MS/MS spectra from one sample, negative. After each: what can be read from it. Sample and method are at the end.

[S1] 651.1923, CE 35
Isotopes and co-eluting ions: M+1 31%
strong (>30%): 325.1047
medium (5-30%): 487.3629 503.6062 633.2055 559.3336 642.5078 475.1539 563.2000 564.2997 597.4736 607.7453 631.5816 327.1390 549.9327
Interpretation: Ion formula probably C30H35O16-. Some main peaks are unassigned, so the spectrum may be mixed. tR 2147 s.

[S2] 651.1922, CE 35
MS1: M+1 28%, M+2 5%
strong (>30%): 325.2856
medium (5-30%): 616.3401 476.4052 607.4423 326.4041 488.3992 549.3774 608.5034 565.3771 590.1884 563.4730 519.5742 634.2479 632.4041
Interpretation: Ion formula probably C30H35O16-. This scan alone may not settle the call. Some main peaks are unassigned, so the spectrum may be mixed. tR 2149 s.

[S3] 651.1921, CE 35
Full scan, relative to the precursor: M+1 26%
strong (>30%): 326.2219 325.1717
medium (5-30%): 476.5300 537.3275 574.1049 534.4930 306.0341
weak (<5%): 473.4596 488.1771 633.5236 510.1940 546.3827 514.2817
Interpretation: Ion formula probably C30H35O16-. This scan alone may not settle the call. Some main peaks are unassigned, so the spectrum may be mixed. tR 2151 s.

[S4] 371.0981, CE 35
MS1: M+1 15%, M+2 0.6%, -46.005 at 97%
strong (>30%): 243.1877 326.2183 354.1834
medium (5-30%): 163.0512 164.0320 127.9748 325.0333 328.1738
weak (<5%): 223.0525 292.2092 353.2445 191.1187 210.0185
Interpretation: Ion formula probably C16H19O10-. This ion alone may not settle the call. Some main peaks are unassigned, so the spectrum may be mixed. tR 2153 s.

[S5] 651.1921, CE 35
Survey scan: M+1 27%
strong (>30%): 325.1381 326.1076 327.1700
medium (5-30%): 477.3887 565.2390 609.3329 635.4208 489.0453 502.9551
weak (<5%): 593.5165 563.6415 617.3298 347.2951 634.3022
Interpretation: Ion formula probably C30H35O16-. This scan alone may not settle the call. Some main peaks are unassigned, so the spectrum may be mixed. tR 2154 s.

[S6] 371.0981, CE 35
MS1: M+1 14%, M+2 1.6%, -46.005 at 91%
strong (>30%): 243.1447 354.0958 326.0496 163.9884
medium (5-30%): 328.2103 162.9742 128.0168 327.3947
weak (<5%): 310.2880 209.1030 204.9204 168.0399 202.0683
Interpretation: Ion formula probably C16H19O10-. This ion alone may not settle the call. Some main peaks are unassigned, so the spectrum may be mixed. tR 2157 s.

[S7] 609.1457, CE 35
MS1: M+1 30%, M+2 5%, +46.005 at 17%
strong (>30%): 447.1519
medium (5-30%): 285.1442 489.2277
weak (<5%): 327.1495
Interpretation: Composition C27H29O16-; not identified further. This scan alone may not settle the call. tR 2160 s.

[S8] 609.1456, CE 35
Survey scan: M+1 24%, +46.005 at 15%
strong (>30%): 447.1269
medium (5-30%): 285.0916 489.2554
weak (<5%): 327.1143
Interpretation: Composition C27H29O16-; not identified further. This scan alone may not settle the call. tR 2162 s.

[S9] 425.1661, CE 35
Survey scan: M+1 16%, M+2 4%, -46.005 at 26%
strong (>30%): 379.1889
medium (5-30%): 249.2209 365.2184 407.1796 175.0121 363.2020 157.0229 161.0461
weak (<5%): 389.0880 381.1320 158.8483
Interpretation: Ion formula probably C17H29O12-. This scan alone may not settle the call. Some main peaks are unassigned, so the spectrum may be mixed. tR 2163 s.

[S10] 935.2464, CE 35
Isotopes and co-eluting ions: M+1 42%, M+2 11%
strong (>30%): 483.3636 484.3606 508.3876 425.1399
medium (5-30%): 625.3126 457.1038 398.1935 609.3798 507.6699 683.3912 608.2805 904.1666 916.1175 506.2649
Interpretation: Ion formula probably C42H47O24-. tR 2163 s.

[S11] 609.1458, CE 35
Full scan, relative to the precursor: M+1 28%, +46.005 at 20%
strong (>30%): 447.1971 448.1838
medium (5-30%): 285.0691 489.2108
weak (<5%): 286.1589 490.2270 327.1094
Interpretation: Composition C27H29O16-; not identified further. This scan alone may not settle the call. Some main peaks are unassigned, so the spectrum may be mixed. tR 2168 s.

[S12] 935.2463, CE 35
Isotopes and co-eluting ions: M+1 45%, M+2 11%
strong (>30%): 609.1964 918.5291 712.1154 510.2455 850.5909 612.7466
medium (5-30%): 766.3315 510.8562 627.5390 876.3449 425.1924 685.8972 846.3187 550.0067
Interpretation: Ion formula probably C42H47O24-. Some main peaks are unassigned, so the spectrum may be mixed. tR 2170 s.

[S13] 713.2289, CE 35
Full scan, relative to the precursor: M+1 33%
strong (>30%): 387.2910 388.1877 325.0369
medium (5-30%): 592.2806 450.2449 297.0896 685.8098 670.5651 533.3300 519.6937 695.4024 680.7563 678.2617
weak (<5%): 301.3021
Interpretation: Ion formula probably C32H41O18-. tR 2171 s.

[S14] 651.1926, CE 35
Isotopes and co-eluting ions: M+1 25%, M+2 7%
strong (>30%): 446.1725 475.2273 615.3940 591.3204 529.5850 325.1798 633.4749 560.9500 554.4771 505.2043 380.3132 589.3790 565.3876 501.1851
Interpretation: Ion formula probably C30H35O16-. Some main peaks are unassigned, so the spectrum may be mixed. tR 2179 s.

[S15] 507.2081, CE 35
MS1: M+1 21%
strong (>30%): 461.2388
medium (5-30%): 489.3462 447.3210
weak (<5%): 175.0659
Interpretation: Ion formula probably C22H35O13-. This scan alone may not settle the call. Some main peaks are unassigned, so the spectrum may be mixed. tR 2181 s.

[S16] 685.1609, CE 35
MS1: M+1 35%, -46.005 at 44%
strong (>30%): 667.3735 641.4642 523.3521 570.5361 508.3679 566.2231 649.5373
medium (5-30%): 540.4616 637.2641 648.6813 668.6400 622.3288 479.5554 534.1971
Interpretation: Ion formula probably C29H33O19-. This scan alone may not settle the call. Some main peaks are unassigned, so the spectrum may be mixed. tR 2185 s.

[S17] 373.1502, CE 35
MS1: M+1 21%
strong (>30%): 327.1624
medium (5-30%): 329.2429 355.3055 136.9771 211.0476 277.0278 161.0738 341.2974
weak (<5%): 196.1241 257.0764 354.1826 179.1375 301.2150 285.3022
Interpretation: Ion formula probably C17H25O9-. This scan alone may not settle the call. Some main peaks are unassigned, so the spectrum may be mixed. tR 2185 s.

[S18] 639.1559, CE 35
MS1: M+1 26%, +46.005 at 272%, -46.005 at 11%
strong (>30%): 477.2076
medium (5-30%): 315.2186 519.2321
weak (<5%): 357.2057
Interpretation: Ion formula probably C28H31O17-. This ion alone may not settle the call. Some main peaks are unassigned, so the spectrum may be mixed. tR 2187 s.

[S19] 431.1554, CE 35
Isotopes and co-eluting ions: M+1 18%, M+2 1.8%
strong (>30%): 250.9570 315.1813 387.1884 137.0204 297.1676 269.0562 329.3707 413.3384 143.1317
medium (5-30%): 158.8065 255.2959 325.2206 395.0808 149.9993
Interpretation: Ion formula probably C19H27O11-. Some main peaks are unassigned, so the spectrum may be mixed. tR 2187 s.

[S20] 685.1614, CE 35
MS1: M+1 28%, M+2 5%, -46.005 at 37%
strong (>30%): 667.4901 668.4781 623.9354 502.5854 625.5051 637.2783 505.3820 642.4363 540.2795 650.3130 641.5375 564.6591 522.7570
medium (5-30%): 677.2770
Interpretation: Ion formula probably C29H33O19-. Some main peaks are unassigned, so the spectrum may be mixed. tR 2188 s.

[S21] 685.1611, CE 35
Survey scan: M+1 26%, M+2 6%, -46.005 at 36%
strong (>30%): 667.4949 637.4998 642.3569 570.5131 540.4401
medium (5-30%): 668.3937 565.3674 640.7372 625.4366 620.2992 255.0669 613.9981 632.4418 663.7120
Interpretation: Ion formula probably C29H33O19-. Some main peaks are unassigned, so the spectrum may be mixed. tR 2189 s.

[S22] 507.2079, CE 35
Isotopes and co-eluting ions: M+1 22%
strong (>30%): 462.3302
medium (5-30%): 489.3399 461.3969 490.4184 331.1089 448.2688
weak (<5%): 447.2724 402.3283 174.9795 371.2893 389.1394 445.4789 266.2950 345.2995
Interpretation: Ion formula probably C22H35O13-. This scan alone may not settle the call. Some main peaks are unassigned, so the spectrum may be mixed. tR 2189 s.

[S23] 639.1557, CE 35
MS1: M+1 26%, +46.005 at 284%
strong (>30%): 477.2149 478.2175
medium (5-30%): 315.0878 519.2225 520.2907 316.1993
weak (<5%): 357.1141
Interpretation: Ion formula probably C28H31O17-. This ion alone may not settle the call. Some main peaks are unassigned, so the spectrum may be mixed. tR 2190 s.

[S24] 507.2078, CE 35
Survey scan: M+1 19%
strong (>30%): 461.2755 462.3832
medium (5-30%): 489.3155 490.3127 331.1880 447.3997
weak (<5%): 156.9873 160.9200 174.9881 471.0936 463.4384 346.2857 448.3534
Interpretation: Ion formula probably C22H35O13-. This scan alone may not settle the call. Some main peaks are unassigned, so the spectrum may be mixed. tR 2191 s.

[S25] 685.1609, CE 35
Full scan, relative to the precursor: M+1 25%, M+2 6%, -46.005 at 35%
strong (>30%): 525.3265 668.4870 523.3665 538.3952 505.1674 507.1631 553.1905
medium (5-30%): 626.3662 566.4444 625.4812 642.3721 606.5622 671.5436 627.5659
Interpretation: Ion formula probably C29H33O19-. Some main peaks are unassigned, so the spectrum may be mixed. tR 2191 s.

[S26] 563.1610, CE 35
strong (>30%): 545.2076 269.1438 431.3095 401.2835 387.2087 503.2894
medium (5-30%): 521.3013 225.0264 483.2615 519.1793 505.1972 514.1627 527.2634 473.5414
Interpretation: Ion formula probably C23H31O16-. Some main peaks are unassigned, so the spectrum may be mixed. The spectrum may be mixed. tR 2192 s.

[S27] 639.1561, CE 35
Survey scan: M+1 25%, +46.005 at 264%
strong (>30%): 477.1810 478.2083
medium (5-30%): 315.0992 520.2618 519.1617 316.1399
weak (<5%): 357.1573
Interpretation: Ion formula probably C28H31O17-. This ion alone may not settle the call. Some main peaks are unassigned, so the spectrum may be mixed. tR 2192 s.

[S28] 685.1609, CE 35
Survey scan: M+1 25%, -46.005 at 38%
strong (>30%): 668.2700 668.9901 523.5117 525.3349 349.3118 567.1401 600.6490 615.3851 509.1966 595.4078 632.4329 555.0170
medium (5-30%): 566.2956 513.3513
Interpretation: Ion formula probably C29H33O19-. Some main peaks are unassigned, so the spectrum may be mixed. tR 2193 s.

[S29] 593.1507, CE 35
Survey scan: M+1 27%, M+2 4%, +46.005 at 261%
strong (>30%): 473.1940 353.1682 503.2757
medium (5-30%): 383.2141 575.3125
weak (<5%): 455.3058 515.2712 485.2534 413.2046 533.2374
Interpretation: Ion formula probably C27H29O15-. This scan alone may not settle the call. Some main peaks are unassigned, so the spectrum may be mixed. tR 2197 s.

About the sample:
Listed for the study as a whole: Petroselinum crispum, blank sample
Acquired on: LTQ-FT (Thermo Fisher Scientific)
Run details: treatment: cultivation shelf grown; cultivar: Paramount; tissue: shoot; organism: Petroselinum crispum
Project: LC-MS analysis of parsley
Repository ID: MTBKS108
